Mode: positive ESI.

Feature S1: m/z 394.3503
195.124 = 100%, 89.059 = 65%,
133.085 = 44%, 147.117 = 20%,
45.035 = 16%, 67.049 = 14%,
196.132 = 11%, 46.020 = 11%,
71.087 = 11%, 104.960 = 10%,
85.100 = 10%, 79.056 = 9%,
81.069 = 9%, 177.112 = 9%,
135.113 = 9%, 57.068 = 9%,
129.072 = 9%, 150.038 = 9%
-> Ion C21H48NO5+, likely [M+NH4]+ of C21H44O5; structure open. RT 23.2 min.

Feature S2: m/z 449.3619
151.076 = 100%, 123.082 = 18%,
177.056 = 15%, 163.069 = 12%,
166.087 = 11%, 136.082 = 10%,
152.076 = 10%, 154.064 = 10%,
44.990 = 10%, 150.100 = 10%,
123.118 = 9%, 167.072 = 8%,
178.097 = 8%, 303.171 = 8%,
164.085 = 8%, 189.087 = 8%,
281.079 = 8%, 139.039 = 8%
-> Best ion formula, uncertain: C28H49O4+. A better scan would help confirm this. RT 23.3 min.

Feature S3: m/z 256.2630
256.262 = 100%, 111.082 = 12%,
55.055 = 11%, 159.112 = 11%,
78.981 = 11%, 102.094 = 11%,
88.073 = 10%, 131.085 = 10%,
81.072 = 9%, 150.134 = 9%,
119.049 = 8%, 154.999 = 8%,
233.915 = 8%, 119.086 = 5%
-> Ion formula C16H34NO+; adduct and structure open. A better scan would help confirm this. RT 23.5 min.

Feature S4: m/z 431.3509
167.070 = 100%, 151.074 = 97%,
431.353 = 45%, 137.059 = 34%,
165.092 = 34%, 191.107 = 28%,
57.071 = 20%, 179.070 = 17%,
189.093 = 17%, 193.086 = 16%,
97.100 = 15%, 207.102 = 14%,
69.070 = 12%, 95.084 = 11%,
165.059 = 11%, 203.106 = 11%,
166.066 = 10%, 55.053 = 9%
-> Best ion formula, uncertain: C28H47O3+. (p = 0.78). RT 23.4 min.
Chance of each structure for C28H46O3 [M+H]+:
- CC(=CCC1=C(O)C(C)=C(C)C(=O)C1=O)CCCC(C)CCCC(C)CCCC(C)C 9%
- CC1=C(C)C2=C(CCC(C)(CCCC(C)CCCC(C)CCCC(C)C)O2)C(=O)C1=O 7%
- COC1=C(CC=C(C)CCCC(C)CCCC(C)CCCC(C)C)C(=O)C(C)=CC1=O 4%
- Cc1c(O)cc2c(c1C)OC(C)(CCCC(C)CCCC(C)CCCC(C)C)CC2=O 3%
- not listed 77%
Assigned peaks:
- 69.070 C5H9+
- 95.084 C7H11+
- 97.100 C7H13+
- 137.059 C8H9O2+
- 151.074 C9H11O2+
- 167.070 C9H11O3+
- 179.070 C10H11O3+
- 191.107 C12H15O2+
- 193.086 C11H13O3+
- 203.106 C13H15O2+
- 431.353 C28H47O3+ precursor

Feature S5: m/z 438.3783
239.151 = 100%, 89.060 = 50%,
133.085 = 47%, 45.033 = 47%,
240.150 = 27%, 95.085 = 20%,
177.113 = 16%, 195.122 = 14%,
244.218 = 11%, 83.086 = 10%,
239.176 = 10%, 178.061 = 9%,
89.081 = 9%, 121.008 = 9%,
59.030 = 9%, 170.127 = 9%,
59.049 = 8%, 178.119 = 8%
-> Best ion formula, uncertain: C23H52NO6+. A better scan would help confirm this. (p = 0.73). RT 23.3 min.
Chance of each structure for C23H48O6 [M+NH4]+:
- 2-[2-[2-[2-(2-tridecoxyethoxy)ethoxy]ethoxy]ethoxy]ethanol, CCCCCCCCCCCCCOCCOCCOCCOCCOCCO 24%
- not listed 76%
Assigned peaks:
- 45.033 C2H5O+
- 59.049 C3H7O+
- 83.086 C6H11+
- 95.085 C7H11+
- 195.122 C8H19O5+

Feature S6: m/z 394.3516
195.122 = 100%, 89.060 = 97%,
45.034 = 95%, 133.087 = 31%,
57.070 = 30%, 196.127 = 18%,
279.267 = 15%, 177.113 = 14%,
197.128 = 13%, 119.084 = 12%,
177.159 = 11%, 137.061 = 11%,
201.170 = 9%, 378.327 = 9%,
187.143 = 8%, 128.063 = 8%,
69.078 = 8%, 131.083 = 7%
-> Ion C21H48NO5+, likely [M+NH4]+ of C21H44O5; structure open. A better scan would help confirm this. (p = 0.70). RT 23.2 min.
Chance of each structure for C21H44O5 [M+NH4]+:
- 2-[2-[2-(2-tridecoxyethoxy)ethoxy]ethoxy]ethanol, CCCCCCCCCCCCCOCCOCCOCCOCCO 27%
- 2-[2-[2-(2-tridecan-6-yloxyethoxy)ethoxy]ethoxy]ethanol, CCCCCCCC(CCCCC)OCCOCCOCCOCCO 4%
- not listed 69%
Assigned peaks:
- 45.034 C2H5O+
- 57.070 C4H9+
- 195.122 C8H19O5+ (C13H29N lost)
- 279.267 C19H35O+ (C2H13NO4 lost)

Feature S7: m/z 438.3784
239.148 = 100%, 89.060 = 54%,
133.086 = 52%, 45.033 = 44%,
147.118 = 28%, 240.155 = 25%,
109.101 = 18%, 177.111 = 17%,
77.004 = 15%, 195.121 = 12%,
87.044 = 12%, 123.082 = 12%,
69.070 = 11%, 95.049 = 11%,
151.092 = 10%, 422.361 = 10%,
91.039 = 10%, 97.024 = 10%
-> Best ion formula, uncertain: C23H52NO6+. A better scan would help confirm this. (p = 0.72). RT 23.3 min.
Chance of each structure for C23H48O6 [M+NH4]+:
- 2-[2-[2-[2-(2-tridecoxyethoxy)ethoxy]ethoxy]ethoxy]ethanol, CCCCCCCCCCCCCOCCOCCOCCOCCOCCO 24%
- not listed 76%
Assigned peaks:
- 45.033 C2H5O+
- 69.070 C5H9+
- 87.044 C4H7O2+
- 91.039 C3H7O3+
- 95.049 C6H7O+
- 109.101 C8H13+
- 239.148 C10H23O6+ (C13H29N lost)

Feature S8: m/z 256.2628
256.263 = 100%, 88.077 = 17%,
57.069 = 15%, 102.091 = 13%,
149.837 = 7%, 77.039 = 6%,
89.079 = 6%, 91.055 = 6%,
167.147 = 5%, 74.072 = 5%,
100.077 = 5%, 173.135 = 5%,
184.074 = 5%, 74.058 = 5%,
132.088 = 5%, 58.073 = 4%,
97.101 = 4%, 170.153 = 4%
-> Ion formula C16H34NO+; adduct and structure open. RT 23.5 min.

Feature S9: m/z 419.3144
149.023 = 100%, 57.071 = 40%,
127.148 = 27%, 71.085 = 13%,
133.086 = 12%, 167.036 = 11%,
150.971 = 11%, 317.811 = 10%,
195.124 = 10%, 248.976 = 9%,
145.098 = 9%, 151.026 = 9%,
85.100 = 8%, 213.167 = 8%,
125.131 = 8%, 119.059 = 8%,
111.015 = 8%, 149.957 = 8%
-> Ion C26H43O4+, likely [M+H]+ of C26H42O4; structure open. Class: Benzene and substituted derivatives. (p = 0.87). RT 23.5 min.
Chance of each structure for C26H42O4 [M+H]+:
- Diisononyl phthalate, CC(C)CCCCCCOC(=O)c1ccccc1C(=O)OCCCCCCC(C)C 22%
- CCCC(C)(C)CCCOC(=O)c1ccccc1C(=O)OCCCC(C)CC(C)C 9%
- bis(4,6-dimethylheptyl) benzene-1,2-dicarboxylate, CC(C)CC(C)CCCOC(=O)c1ccccc1C(=O)OCCCC(C)CC(C)C 6%
- Bis(3,5,5-trimethylhexyl) phthalate, CC(CCOC(=O)c1ccccc1C(=O)OCCC(C)CC(C)(C)C)CC(C)(C)C 5%
- bis(3,4,4-trimethylhexyl) benzene-1,2-dicarboxylate, CCC(C)(C)C(C)CCOC(=O)c1ccccc1C(=O)OCCC(C)C(C)(C)CC 4%
- not listed 54%
Assigned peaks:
- 71.085 C5H11+
- 127.148 C9H19+
- 149.023 C8H5O3+

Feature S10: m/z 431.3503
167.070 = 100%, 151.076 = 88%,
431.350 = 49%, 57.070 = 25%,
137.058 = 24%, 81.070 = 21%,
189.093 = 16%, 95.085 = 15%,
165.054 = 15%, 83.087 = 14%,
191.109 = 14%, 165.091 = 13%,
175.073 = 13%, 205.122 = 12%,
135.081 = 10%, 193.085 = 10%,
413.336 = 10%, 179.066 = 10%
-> Best ion formula, uncertain: C28H47O3+. (p = 0.78). RT 23.4 min.
Chance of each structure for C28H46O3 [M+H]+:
- CC(=CCC1=C(O)C(C)=C(C)C(=O)C1=O)CCCC(C)CCCC(C)CCCC(C)C 9%
- CC1=C(C)C2=C(CCC(C)(CCCC(C)CCCC(C)CCCC(C)C)O2)C(=O)C1=O 7%
- COC1=C(CC=C(C)CCCC(C)CCCC(C)CCCC(C)C)C(=O)C(C)=CC1=O 4%
- Cc1c(O)cc2c(c1C)OC(C)(CCCC(C)CCCC(C)CCCC(C)C)CC2=O 3%
- not listed 77%
Assigned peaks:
- 57.070 C4H9+
- 81.070 C6H9+
- 95.085 C7H11+
- 135.081 C9H11O+
- 151.076 C9H11O2+
- 165.054 C9H9O3+
- 165.091 C10H13O2+
- 167.070 C9H11O3+
- 193.085 C11H13O3+
- 205.122 C13H17O2+
- 431.350 C28H47O3+ precursor

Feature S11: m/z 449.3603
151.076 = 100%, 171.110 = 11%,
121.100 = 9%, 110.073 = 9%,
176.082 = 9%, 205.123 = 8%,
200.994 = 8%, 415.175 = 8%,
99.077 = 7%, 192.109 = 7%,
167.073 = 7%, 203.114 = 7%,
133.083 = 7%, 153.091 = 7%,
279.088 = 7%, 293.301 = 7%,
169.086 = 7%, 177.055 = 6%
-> Best ion formula, uncertain: C28H49O4+. (p = 0.81). RT 23.2 min.
Assigned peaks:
- 121.100 C9H13+
- 151.076 C9H11O2+
- 153.091 C9H13O2+
- 169.086 C9H13O3+
- 205.123 C13H17O2+

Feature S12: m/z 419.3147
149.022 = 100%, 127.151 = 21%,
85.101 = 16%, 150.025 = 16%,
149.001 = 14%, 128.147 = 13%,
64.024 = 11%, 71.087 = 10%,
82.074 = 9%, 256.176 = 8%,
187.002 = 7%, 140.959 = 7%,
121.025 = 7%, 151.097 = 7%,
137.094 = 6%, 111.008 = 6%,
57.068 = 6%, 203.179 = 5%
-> Ion C26H43O4+, likely [M+H]+ of C26H42O4; structure open. Class: Benzene and substituted derivatives. (p = 0.88). RT 23.5 min.
Chance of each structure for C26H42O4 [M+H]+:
- Diisononyl phthalate, CC(C)CCCCCCOC(=O)c1ccccc1C(=O)OCCCCCCC(C)C 23%
- Octyl decyl phthalate, CCCCCCCCCCOC(=O)c1ccccc1C(=O)OCCCCCCCC 5%
- Bis(3,5,5-trimethylhexyl) phthalate, CC(CCOC(=O)c1ccccc1C(=O)OCCC(C)CC(C)(C)C)CC(C)(C)C 3%
- not listed 69%
Assigned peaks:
- 85.101 C6H13+
- 111.008 C5H3O3+
- 149.022 C8H5O3+
- 151.097 C6H15O4+
- 203.179 C15H23+

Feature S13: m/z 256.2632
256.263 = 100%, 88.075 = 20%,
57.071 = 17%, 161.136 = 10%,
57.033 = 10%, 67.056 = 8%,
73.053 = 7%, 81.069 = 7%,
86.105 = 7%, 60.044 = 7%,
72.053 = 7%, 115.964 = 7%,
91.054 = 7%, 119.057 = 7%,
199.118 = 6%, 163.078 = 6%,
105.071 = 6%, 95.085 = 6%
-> Ion C16H34NO+, likely [M+H]+ of C16H33NO; structure open. (p = 0.70). RT 23.5 min.
Assigned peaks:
- 57.033 C3H5O+ (C13H29N lost)
- 57.071 C4H9+ (C12H25NO lost)
- 60.044 C2H6NO+ (C14H28 lost)
- 81.069 C6H9+ (C10H25NO lost)
- 88.075 C4H10NO+ (C12H24 lost)
- 95.085 C7H11+ (C9H23NO lost)
- 256.263 C16H34NO+ precursor

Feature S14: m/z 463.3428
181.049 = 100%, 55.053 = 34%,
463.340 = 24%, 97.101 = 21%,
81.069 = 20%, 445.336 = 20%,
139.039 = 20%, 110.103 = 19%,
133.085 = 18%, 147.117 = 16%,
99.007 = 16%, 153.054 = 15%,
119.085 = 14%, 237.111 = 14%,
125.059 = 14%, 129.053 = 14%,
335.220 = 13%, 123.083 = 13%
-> Best ion formula, uncertain: C28H47O5+. A better scan would help confirm this. (p = 0.87). RT 23.4 min.
Assigned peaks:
- 97.101 C7H13+
- 99.007 C4H3O3+
- 119.085 C9H11+
- 125.059 C7H9O2+
- 139.039 C7H7O3+
- 147.117 C11H15+
- 153.054 C8H9O3+
- 181.049 C9H9O4+
- 237.111 C13H17O4+
- 335.220 C20H31O4+ (C8H16O lost)
- 463.340 C28H47O5+ precursor

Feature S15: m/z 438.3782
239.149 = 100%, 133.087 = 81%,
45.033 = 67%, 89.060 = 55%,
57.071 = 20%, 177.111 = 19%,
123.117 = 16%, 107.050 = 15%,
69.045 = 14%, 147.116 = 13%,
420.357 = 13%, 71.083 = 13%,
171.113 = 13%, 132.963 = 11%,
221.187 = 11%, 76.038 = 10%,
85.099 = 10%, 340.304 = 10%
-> Ion C23H52NO6+, likely [M+NH4]+ of C23H48O6; structure open. Class: Organooxygen compounds. (p = 0.75). RT 23.3 min.
Chance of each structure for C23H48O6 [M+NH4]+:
- 2-[2-[2-[2-(2-tridecoxyethoxy)ethoxy]ethoxy]ethoxy]ethanol, CCCCCCCCCCCCCOCCOCCOCCOCCOCCO 38%
- CCCCCCCCCC(CCC)OCCOCCOCCOCCOCCO 4%
- CCCCCCCC(CCCCC)OCCOCCOCCOCCOCCO 3%
- not listed 55%
Assigned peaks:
- 45.033 C2H5O+
- 123.117 C9H15+
- 147.116 C11H15+
- 239.149 C10H23O6+ (C13H29N lost)

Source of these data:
Source: Nepenthes x ventrata
Instrument: Bruker Daltonics maXis series
Sample metadata: time: 72 h; material: leaf blade; method: concentrated injection, positive mode; treatment: untreated (no prey); extract: polar (methanol buffer)
Data set: MetaboLights MTBLS1783 - GNPS Metabolomics Analysis Reveals Tissue-Specific Metabolite Compositions in Leaf Blade and Traps of Carnivorous Nepenthes Plants.
